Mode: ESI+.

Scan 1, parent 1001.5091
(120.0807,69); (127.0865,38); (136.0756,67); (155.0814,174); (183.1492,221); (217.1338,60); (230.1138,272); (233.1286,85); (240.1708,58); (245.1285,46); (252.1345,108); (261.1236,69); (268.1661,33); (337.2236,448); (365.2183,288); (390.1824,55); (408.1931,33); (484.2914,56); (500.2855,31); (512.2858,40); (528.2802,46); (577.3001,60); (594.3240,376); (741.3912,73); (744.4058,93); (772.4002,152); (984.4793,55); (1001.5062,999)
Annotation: [M+H]+ of C50H68N10O12; a weak lead is CCC(C)C(NC(=O)C1CCCN1C(=O)CNC(=O)C1CCCN1C(=O)C(Cc1ccccc1)NC(=O)C1CCCN1C(=O)C(N)Cc1ccc(O)cc1)C(=O)N1CCCC1C(=O)NC(CC(N)=O)C(=O)O or something close to it. Estimated probability 0.51. RT = 4.9 min.
Assigned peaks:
  120.0807 = C8H10N+
  127.0865 = C6H11N2O+
  136.0756 = C8H10NO+
  155.0814 = C7H11N2O2+
  183.1492 = C10H19N2O+
  217.1338 = C13H17N2O+
  230.1138 = C9H16N3O4+
  233.1286 = C13H17N2O2+
  240.1708 = C12H22N3O2+
  245.1285 = C14H17N2O2+
  252.1345 = C12H18N3O3+
  261.1236 = C14H17N2O3+
  268.1661 = C13H22N3O3+
  1001.5062 = precursor
Structure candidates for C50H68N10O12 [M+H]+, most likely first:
  CCC(C)C(NC(=O)C1CCCN1C(=O)CNC(=O)C1CCCN1C(=O)C(Cc1ccccc1)NC(=O)C1CCCN1C(=O)C(N)Cc1ccc(O)cc1)C(=O)N1CCCC1C(=O)NC(CC(N)=O)C(=O)O: 0.38
  something else: 0.62

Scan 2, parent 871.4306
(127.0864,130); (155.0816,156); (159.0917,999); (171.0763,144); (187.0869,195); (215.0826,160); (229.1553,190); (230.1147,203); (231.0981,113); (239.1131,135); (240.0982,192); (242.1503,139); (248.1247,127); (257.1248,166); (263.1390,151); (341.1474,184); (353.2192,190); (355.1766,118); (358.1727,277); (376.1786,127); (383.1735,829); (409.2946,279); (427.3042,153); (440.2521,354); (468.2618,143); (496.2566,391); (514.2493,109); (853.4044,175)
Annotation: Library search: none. No confident formula. Low-mass fragments fit 171.0763 C7H11N2O3+, 159.0917 C10H11N2+, 155.0816 C7H11N2O2+, 127.0864 C6H11N2O+. Commonly read as 159.0917 (tryptophan immonium), though other structures fit. RT = 4.9 min

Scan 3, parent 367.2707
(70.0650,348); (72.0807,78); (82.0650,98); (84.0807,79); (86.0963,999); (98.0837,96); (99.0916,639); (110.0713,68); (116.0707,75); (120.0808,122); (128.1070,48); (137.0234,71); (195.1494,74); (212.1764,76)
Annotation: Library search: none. Tentative formulas, best first: C19H35N4O3+ (score 0.53, explains 98%). If right, neutral C19H34N4O3, [M+H]+. Under C19H35N4O3+: assigned ions: 212.1764 C11H22N3O+, 195.1494 C11H19N2O+, 137.0234 C7H5O3+, 128.1070 C7H14NO+, 120.0808 C8H10N+, 116.0707 C5H10NO2+, 110.0713 C5H8N3+, 99.0916 C5H11N2+, 86.0963 C5H12N+, 84.0807 C5H10N+, 82.0650 C5H8N+, 72.0807 C4H10N+, 70.0650 C4H8N+. RT = 4.9 min

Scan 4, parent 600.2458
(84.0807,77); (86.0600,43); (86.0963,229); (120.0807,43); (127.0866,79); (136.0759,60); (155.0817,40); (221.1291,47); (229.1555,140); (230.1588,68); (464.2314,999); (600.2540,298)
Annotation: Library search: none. No confident formula. Low-mass fragments fit 136.0759 C8H10NO+, 127.0866 C6H11N2O+, 86.0963 C5H12N+, 84.0807 C5H10N+. Commonly read as 86.0963 (leucine or isoleucine immonium), though other structures fit. RT = 4.9 min

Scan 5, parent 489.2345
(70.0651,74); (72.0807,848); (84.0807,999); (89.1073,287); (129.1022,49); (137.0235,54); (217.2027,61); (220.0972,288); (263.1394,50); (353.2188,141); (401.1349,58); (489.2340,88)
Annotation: [M+H]+ of C24H32N4O7, probably Cepaciachelin, NCCCCNC(=O)C(CCCCNC(=O)c1cccc(O)c1O)NC(=O)c1cccc(O)c1O. Estimated probability 0.73. RT = 4.9 min.
Assigned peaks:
  70.0651 = C4H8N+
  72.0807 = C4H10N+ from *CCCCN
  84.0807 = C5H10N+
  89.1073 = C4H13N2+ from *NCCCCN
  129.1022 = C6H13N2O+
  137.0235 = C7H5O3+ from *C(=O)c1cccc(O)c1O
  217.2027 = C10H25N4O+
  220.0972 = C12H14NO3+
  263.1394 = C14H19N2O3+
  353.2188 = C17H29N4O4+
  401.1349 = C20H21N2O7+ from *C(=O)C(CCCCNC(=O)c1cccc(O)c1O)NC(=O)c1cccc(O)c1O
  489.2340 = precursor
Structure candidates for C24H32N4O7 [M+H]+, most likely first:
  Cepaciachelin, NCCCCNC(=O)C(CCCCNC(=O)c1cccc(O)c1O)NC(=O)c1cccc(O)c1O: 0.73
  something else: 0.27

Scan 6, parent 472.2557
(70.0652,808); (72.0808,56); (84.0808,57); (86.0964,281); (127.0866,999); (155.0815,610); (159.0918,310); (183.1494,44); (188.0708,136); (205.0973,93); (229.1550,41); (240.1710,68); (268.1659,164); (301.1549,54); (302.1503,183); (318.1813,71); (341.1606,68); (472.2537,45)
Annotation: [M+H]+ of C24H33N5O5; a weak lead is CC(C)CC(NC(=O)C(Cc1c[nH]c2ccccc12)NC(=O)C1CCCN1C(=O)CN)C(=O)O or something close to it. Estimated probability 0.52. RT = 4.9 min.
Assigned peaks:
  70.0652 = C4H8N+
  72.0808 = C4H10N+
  84.0808 = C5H10N+
  86.0964 = C5H12N+
  127.0866 = C6H11N2O+
  155.0815 = C7H11N2O2+
  159.0918 = C10H11N2+
  183.1494 = C10H19N2O+
  188.0708 = C11H10NO2+
  205.0973 = C11H13N2O2+
  229.1550 = C11H21N2O3+
  240.1710 = C12H22N3O2+
  268.1659 = C13H22N3O3+
  301.1549 = C17H21N2O3+
  302.1503 = C16H20N3O3+
  318.1813 = C17H24N3O3+
  341.1606 = C18H21N4O3+
  472.2537 = precursor
Structure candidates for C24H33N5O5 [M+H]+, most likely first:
  CC(C)CC(NC(=O)C(Cc1c[nH]c2ccccc12)NC(=O)C1CCCN1C(=O)CN)C(=O)O: 0.06
  CCC(C)C(NC(=O)C(Cc1c[nH]c2ccccc12)NC(=O)C1CCCN1C(=O)CN)C(=O)O (in silico): 0.04
  something else: 0.90

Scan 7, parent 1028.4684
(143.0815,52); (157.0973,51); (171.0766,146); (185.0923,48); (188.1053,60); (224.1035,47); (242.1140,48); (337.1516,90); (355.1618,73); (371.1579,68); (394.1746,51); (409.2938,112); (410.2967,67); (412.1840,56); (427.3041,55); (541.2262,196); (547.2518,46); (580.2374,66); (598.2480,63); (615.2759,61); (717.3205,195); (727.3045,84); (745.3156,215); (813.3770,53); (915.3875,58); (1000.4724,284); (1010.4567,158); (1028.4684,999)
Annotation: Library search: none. No confident formula. Neutral losses: H2O to 1010.4567, CO to 1000.4724. Low-mass fragments fit 171.0766 C7H11N2O3+, 157.0973 C7H13N2O2+, 143.0815 C6H11N2O2+. RT = 4.9 min

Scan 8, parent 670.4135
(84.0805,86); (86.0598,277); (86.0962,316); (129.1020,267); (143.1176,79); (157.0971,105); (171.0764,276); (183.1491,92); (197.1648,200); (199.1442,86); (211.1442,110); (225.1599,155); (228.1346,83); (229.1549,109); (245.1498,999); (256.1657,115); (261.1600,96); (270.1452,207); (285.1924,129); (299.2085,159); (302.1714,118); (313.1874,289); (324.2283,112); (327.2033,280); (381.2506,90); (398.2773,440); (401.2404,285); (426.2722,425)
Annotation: Ion formula probably C31H56N7O9+. Another ion of the same compound would help confirm this. Estimated probability 0.63. RT = 4.9 min.
Assigned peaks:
  84.0805 = C5H10N+
  86.0598 = C4H8NO+
  86.0962 = C5H12N+
  129.1020 = C6H13N2O+
  143.1176 = C7H15N2O+
  157.0971 = C7H13N2O2+
  171.0764 = C7H11N2O3+
  183.1491 = C10H19N2O+
  197.1648 = C11H21N2O+
  199.1442 = C10H19N2O2+
  211.1442 = C11H19N2O2+
  225.1599 = C12H21N2O2+
  228.1346 = C10H18N3O3+
  229.1549 = C11H21N2O3+
  245.1498 = C11H21N2O4+
  256.1657 = C12H22N3O3+
  261.1600 = C15H21N2O2+
  270.1452 = C12H20N3O4+
  285.1924 = C13H25N4O3+
  299.2085 = C14H27N4O3+
  302.1714 = C13H24N3O5+
  313.1874 = C14H25N4O4+
  324.2283 = C17H30N3O3+
  327.2033 = C15H27N4O4+
  381.2506 = C19H33N4O4+
  398.2773 = C19H36N5O4+
  401.2404 = C18H33N4O6+
  426.2722 = C20H36N5O5+

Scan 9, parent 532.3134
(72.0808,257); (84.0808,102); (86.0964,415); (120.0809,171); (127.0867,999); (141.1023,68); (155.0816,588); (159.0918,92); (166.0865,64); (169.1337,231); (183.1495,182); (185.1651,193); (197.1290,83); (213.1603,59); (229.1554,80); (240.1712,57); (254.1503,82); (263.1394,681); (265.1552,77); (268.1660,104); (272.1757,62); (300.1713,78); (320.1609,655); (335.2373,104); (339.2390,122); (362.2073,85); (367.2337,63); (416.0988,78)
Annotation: Likely formula C27H41N5O6 ([M+H]+, ion C27H42N5O6+). Likely class: Polypeptides. This scan alone may not settle the call. Estimated probability 0.93. RT = 4.9 min.
Assigned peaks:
  72.0808 = C4H10N+
  84.0808 = C5H10N+
  86.0964 = C5H12N+
  120.0809 = C8H10N+
  127.0867 = C6H11N2O+
  141.1023 = C7H13N2O+
  155.0816 = C7H11N2O2+
  159.0918 = C10H11N2+
  166.0865 = C9H12NO2+
  169.1337 = C9H17N2O+
  183.1495 = C10H19N2O+
  185.1651 = C10H21N2O+
  197.1290 = C10H17N2O2+
  213.1603 = C11H21N2O2+
  229.1554 = C11H21N2O3+
  240.1712 = C12H22N3O2+
  254.1503 = C12H20N3O3+
  263.1394 = C14H19N2O3+
  265.1552 = C14H21N2O3+
  268.1660 = C13H22N3O3+
  272.1757 = C16H22N3O+
  300.1713 = C17H22N3O2+
  320.1609 = C16H22N3O4+
  335.2373 = C24H31O+
  339.2390 = C17H31N4O3+
  362.2073 = C19H28N3O4+
  367.2337 = C18H31N4O4+

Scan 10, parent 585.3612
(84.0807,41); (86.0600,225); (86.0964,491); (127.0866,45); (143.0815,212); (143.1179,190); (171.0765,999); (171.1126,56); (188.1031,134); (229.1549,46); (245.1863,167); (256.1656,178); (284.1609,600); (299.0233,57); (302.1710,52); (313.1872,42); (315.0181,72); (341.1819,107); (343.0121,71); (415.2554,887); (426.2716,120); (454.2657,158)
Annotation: Likely formula C27H48N6O8 ([M+H]+, ion C27H49N6O8+). Estimated probability 0.89. RT = 4.9 min.
Assigned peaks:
  84.0807 = C5H10N+
  86.0600 = C4H8NO+
  86.0964 = C5H12N+
  127.0866 = C6H11N2O+
  143.0815 = C6H11N2O2+
  143.1179 = C7H15N2O+
  171.0765 = C7H11N2O3+
  171.1126 = C8H15N2O2+
  188.1031 = C7H14N3O3+
  229.1549 = C11H21N2O3+
  245.1863 = C12H25N2O3+
  256.1656 = C12H22N3O3+
  284.1609 = C13H22N3O4+
  302.1710 = C13H24N3O5+
  313.1872 = C14H25N4O4+
  341.1819 = C15H25N4O5+
  415.2554 = C19H35N4O6+
  426.2716 = C20H36N5O5+
  454.2657 = C21H36N5O6+

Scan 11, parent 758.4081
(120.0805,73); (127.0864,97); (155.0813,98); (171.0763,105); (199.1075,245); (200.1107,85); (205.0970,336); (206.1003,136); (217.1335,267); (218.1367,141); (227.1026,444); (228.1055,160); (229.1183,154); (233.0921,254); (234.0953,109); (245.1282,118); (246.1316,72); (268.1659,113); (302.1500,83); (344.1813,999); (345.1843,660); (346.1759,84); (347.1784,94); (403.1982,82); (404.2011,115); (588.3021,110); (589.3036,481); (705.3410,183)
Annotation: Likely formula C37H55N7O10 ([M+H]+, ion C37H56N7O10+). This scan alone may not settle the call. Estimated probability 0.74. RT = 4.9 min.
Assigned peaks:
  120.0805 = C8H10N+
  127.0864 = C6H11N2O+
  155.0813 = C7H11N2O2+
  171.0763 = C7H11N2O3+
  199.1075 = C9H15N2O3+
  205.0970 = C11H13N2O2+
  217.1335 = C13H17N2O+
  227.1026 = C10H15N2O4+
  229.1183 = C10H17N2O4+
  233.0921 = C12H13N2O3+
  245.1282 = C14H17N2O2+
  246.1316 = C7H16N7O3+
  268.1659 = C13H22N3O3+
  302.1500 = C16H20N3O3+
  344.1813 = C15H26N3O6+
  345.1843 = C24H25O2+
  346.1759 = C18H24N3O4+
  403.1982 = C20H27N4O5+
  404.2011 = C29H26NO+
  588.3021 = C29H42N5O8+
Structure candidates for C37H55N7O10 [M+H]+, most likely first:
  CC(NC(=O)C(N)C(C)C)C(=O)N1CCCC1C(=O)NC(Cc1ccccc1)C(=O)N1CCCC1C(=O)NC(CCC(=O)O)C(=O)NC(C(=O)O)C(C)C (in silico): 0.11
  something else: 0.89

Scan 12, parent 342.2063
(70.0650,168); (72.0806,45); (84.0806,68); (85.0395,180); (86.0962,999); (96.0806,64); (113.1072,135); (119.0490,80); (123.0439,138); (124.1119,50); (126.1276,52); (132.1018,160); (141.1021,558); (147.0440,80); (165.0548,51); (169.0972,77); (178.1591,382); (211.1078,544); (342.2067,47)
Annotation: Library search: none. No confident formula. Low-mass fragments fit 141.1021 C7H13N2O+, 132.1018 C6H14NO2+, 126.1276 C8H16N+, 123.0439 C7H7O2+, 113.1072 C6H13N2+, 96.0806 C6H10N+, 86.0962 C5H12N+, 85.0395 C3H5N2O+, 84.0806 C5H10N+, 70.0650 C4H8N+. Commonly read as 86.0962 (leucine or isoleucine immonium), 70.0650 (proline immonium), though other structures fit. RT = 4.9 min

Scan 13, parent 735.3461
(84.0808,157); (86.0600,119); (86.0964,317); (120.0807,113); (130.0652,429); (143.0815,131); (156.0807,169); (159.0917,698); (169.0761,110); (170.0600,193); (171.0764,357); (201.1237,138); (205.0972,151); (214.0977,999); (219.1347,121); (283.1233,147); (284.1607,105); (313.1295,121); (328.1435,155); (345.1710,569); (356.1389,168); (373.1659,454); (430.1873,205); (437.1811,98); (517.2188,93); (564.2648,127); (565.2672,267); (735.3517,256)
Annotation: Ion formula probably C36H47N8O9+. Estimated probability 0.57. RT = 4.9 min.
Assigned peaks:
  84.0808 = C5H10N+
  86.0600 = C4H8NO+
  86.0964 = C5H12N+
  120.0807 = C8H10N+
  130.0652 = C9H8N+
  143.0815 = C6H11N2O2+
  156.0807 = C11H10N+
  159.0917 = C10H11N2+
  169.0761 = C11H9N2+
  170.0600 = C11H8NO+
  171.0764 = C7H11N2O3+
  201.1237 = C9H17N2O3+
  205.0972 = C11H13N2O2+
  214.0977 = C12H12N3O+
  283.1233 = C20H15N2+
  284.1607 = C13H22N3O4+
  356.1389 = C22H18N3O2+
  565.2672 = C30H37N4O7+
  735.3517 = precursor

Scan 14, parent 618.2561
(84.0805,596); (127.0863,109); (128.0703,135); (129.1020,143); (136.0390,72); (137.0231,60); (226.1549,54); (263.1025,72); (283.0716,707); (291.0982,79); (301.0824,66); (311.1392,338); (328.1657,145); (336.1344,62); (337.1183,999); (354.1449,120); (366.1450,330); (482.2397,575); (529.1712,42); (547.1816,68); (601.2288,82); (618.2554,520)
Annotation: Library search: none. Tentative formulas, best first: C32H36N5O8+ (score 0.42, explains 100%). Low-mass fragments fit 129.1020 C6H13N2O+, 128.0703 C6H10NO2+, 127.0863 C6H11N2O+, 84.0805 C5H10N+. Commonly read as 84.0805 (lysine or pipecolate immonium), though other structures fit. RT = 4.9 min

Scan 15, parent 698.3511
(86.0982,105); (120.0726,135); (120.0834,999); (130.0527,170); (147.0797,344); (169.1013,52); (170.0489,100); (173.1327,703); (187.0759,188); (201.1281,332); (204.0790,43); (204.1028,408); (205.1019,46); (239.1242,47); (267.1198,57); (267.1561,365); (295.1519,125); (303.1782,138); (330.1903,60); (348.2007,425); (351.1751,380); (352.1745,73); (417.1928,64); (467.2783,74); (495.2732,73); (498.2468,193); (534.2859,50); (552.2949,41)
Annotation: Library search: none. No confident formula. Low-mass fragments fit 173.1327 C13H17+, 169.1013 C13H13+. RT = 4.9 min

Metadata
Organism: Burkholderia
MS platform: Orbitrap ID-X
Medium: 2S4G
Extract: butanol
Method: Orbitrap ID-X LC-MS/MS
Study: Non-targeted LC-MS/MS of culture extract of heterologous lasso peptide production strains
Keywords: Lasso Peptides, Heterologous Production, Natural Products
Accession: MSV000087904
